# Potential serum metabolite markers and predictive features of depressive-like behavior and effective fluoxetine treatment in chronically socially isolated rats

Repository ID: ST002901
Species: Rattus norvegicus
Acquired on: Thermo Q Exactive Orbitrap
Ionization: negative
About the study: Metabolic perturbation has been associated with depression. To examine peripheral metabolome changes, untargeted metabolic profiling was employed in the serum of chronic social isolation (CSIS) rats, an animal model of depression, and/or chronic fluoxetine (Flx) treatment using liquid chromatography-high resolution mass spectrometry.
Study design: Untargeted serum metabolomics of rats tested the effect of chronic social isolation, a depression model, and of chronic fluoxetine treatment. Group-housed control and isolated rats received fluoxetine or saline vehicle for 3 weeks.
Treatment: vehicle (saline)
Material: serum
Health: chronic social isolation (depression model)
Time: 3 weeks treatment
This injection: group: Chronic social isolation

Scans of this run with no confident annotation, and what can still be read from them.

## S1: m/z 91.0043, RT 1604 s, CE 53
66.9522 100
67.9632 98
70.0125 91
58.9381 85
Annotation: Likely inorganic or metal-containing ion.

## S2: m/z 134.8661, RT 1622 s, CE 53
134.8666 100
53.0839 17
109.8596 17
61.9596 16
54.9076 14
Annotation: Likely inorganic or metal-containing ion.

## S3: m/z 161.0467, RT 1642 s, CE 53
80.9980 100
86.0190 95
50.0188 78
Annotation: Ion formula probably C7H5N4O-. The spectrum may be mixed.

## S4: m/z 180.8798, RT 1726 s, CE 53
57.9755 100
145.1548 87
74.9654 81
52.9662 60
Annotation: Likely inorganic or metal-containing ion.

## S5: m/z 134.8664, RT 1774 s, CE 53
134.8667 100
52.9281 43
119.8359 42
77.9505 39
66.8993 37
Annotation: Likely inorganic or metal-containing ion. The spectrum may be mixed.

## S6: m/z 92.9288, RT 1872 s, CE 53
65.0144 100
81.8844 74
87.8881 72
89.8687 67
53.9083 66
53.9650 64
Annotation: Likely inorganic or metal-containing ion.

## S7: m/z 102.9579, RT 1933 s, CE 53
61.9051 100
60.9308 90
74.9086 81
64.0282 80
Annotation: Likely inorganic or metal-containing ion. The spectrum may be mixed.

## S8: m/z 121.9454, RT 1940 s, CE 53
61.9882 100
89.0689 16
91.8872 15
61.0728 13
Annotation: Likely inorganic or metal-containing ion.
